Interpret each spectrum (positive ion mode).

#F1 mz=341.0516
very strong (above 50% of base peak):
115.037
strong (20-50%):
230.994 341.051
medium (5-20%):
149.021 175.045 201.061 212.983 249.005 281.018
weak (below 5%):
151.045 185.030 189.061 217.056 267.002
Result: Tentatively O=S(=O)(O)CC1OC(OCC(O)CO)C(O)C(O)C1O or a related isomer (C9H18O10S, [M+Na]+). Likely class: Glycerolipids. (p = 0.69). tR 0.8 min.
Possible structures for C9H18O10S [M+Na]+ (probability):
O=S(=O)(O)CC1OC(OCC(O)CO)C(O)C(O)C1O: 0.69
O=S(=O)(O)CC1OC(OC(CO)CO)C(O)C(O)C1O: 0.13
something else: 0.18

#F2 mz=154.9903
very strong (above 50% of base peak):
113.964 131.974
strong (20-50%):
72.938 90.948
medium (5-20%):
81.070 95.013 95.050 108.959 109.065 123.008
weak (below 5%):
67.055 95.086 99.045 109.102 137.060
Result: Reads as inorganic or metal-containing ion. (p = 0.80). tR 1.1 min.

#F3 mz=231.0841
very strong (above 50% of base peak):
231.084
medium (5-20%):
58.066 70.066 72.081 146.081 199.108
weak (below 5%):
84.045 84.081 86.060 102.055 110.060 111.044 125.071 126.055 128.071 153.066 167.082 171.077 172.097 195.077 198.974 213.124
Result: Low-mass fragments fit 102.055 C4H8NO2+, 72.081 C4H10N+, 70.066 C4H8N+. Possible markers: 70.066 (proline immonium). tR 0.7 min.

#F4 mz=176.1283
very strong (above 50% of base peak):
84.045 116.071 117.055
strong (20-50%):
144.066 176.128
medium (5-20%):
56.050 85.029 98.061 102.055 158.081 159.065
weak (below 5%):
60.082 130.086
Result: Mass differences fit C3H9N to 117.055. Likely formula C8H17NO3 ([M+H]+, ion C8H18NO3+). (p = 0.87). tR 0.7 min.

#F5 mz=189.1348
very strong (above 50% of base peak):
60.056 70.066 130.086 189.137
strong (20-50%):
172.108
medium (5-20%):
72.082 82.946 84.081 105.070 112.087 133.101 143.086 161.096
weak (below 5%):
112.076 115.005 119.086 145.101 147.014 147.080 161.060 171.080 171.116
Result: Mass differences fit NH3 to 172.108. Low-mass fragments fit 172.108 C7H14N3O2+, 130.086 C6H12NO2+, 70.066 C4H8N+. Possible markers: 70.066 (proline immonium). tR 0.6 min.

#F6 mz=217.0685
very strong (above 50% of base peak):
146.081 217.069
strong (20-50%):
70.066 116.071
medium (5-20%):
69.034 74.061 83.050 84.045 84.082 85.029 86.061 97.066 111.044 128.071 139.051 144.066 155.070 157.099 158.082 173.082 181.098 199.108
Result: Low-mass fragments fit 86.061 C4H8NO+, 74.061 C3H8NO+, 70.066 C4H8N+. Possible markers: 70.066 (proline immonium). tR 0.9 min.

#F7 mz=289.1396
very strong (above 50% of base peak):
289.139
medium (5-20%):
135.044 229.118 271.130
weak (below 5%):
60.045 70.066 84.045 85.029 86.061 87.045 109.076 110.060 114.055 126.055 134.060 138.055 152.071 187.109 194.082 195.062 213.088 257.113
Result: Mass differences fit H2O to 271.130, C2H4O2 to 229.118, C6H12O6 to 109.076, C8H13NO5 to 86.061. Ion formula probably C12H21N2O6+. (p = 0.69). tR 1.0 min.

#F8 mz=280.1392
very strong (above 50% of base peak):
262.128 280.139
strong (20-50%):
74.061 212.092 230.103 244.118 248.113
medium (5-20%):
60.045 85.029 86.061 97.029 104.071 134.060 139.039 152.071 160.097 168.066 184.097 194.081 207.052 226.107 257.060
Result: Mass differences fit H2O to 262.128, CH4O to 248.113, 2 H2O to 244.118, 3 H2O to 226.107. Likely formula C11H21NO7 ([M+H]+, ion C11H22NO7+). (p = 0.84). tR 0.9 min.

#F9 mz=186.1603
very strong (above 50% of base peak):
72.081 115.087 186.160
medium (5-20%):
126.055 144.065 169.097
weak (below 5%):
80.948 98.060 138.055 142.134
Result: Ion formula probably C9H20N3O+. (p = 0.63). tR 0.6 min.

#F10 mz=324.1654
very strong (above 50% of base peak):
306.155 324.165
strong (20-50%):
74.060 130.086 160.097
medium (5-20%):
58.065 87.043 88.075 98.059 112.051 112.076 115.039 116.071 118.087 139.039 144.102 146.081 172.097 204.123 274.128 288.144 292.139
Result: Mass differences fit H2O to 306.155, CH4O to 292.139, 2 H2O to 288.144, C6H12O6 to 144.102. Likely formula C13H25NO8 ([M+H]+, ion C13H26NO8+). (p = 0.85). tR 0.9 min.

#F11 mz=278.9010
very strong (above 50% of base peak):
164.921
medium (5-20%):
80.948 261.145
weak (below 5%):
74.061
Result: Reads as inorganic or metal-containing ion. (p = 0.80). tR 0.6 min.

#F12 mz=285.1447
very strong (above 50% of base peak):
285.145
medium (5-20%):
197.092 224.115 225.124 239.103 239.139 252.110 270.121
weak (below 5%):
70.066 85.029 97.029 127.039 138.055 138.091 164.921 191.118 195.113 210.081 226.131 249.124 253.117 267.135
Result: Mass differences fit CH2O2 to 239.139, C2H6O to 239.103, C2H4O2 to 225.124. Likely Palythene, CC=CNC1=C(OC)C(=NCC(=O)O)CC(O)(CO)C1 (C13H20N2O5, [M+H]+). Likely class: Carboxylic acids and derivatives. (p = 0.75). tR 0.7 min.
Possible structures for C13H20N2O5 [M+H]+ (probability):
Palythene, CC=CNC1=C(OC)C(=NCC(=O)O)CC(O)(CO)C1: 0.75
something else: 0.25

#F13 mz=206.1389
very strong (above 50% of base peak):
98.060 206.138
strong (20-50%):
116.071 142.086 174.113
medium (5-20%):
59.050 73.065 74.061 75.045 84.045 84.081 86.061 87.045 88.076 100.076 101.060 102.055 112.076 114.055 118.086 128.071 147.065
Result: Mass differences fit CH4O to 174.113, C3H9N to 147.065. Likely formula C9H19NO4 ([M+H]+, ion C9H20NO4+). (p = 0.85). tR 1.0 min.

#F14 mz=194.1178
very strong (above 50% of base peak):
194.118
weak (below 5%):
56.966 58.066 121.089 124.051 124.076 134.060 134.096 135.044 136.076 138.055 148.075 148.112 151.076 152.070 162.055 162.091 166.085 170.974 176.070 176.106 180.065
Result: Mass differences fit H2O to 176.106, C3H6 to 152.070, C3H9N to 135.044, C2H4O2 to 134.096. Composition C11H16NO2+; not identified further. This scan alone may not settle the call. (p = 0.91). tR 1.3 min.

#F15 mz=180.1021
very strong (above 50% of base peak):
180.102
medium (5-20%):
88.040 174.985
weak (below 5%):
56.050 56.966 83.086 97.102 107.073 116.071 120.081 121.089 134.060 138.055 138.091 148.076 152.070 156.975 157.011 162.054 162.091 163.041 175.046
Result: Mass differences fit C2H4 to 152.070, C2H4O2 to 120.081. Likely formula C10H13NO2 ([M+H]+, ion C10H14NO2+). tR 1.0 min.

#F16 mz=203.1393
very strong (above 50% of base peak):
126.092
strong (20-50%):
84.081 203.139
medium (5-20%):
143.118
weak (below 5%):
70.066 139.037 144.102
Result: Likely formula C9H18N2O3 ([M+H]+, ion C9H19N2O3+). (p = 0.77). tR 1.0 min.

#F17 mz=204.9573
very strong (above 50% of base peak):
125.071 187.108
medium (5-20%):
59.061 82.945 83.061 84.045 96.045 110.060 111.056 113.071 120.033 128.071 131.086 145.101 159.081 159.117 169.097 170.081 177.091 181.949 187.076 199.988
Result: Reads as inorganic or metal-containing ion. This scan alone may not settle the call. (p = 0.78). tR 0.6 min.

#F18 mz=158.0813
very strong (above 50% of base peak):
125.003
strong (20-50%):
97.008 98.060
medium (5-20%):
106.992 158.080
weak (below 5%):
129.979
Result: Mass differences fit C2H4O2 to 98.060. Composition C7H12NO3+; not identified further. Another ion of the same compound would help confirm this. Some main peaks are unassigned, so the spectrum may be mixed. tR 1.1 min.

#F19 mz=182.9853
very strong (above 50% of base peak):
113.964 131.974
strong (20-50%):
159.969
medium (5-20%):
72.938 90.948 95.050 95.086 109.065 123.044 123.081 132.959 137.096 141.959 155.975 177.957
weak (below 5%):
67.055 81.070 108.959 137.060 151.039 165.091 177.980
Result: Probably not a sample metabolite as such: iron adduct ion, FeC5H7N2O2+. This scan alone may not settle the call. (p = 0.89). tR 1.1 min.

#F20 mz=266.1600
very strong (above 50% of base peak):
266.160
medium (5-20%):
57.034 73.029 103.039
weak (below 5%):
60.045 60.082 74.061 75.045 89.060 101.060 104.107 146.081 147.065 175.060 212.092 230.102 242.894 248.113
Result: Mass differences fit C6H10O5 to 104.107. Ion formula probably C11H24NO6+. (p = 0.72). tR 0.8 min.

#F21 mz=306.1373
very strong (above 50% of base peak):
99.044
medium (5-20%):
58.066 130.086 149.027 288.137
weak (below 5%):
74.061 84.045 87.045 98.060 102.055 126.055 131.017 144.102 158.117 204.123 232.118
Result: Low-mass fragments fit 130.086 C6H12NO2+, 99.044 C5H7O2+. Candidate ion formulas, none certain: C13H24NO5S+, score 0.71. Top candidate: [M+H]+ of C13H23NO5S. tR 1.1 min.

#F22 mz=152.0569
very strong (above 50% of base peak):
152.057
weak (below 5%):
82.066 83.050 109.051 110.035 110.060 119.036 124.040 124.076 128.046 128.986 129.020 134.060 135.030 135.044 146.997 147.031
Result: Mass differences fit NH3 to 135.030, HNCO to 109.051. Composition C5H6N5O+; not identified further. tR 0.9 min.

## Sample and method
Source given for the study: dissolved organic matter
Mass spectrometer: Q Exactive Plus
Preparation in this study: Solid-phase extraction (PPL) of DOM; LC-MS/MS on Q Exactive Plus, positive mode, MS2 acquisition.
Sample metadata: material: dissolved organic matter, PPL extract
Data set: NIOZ data for DOM interlaboratory study
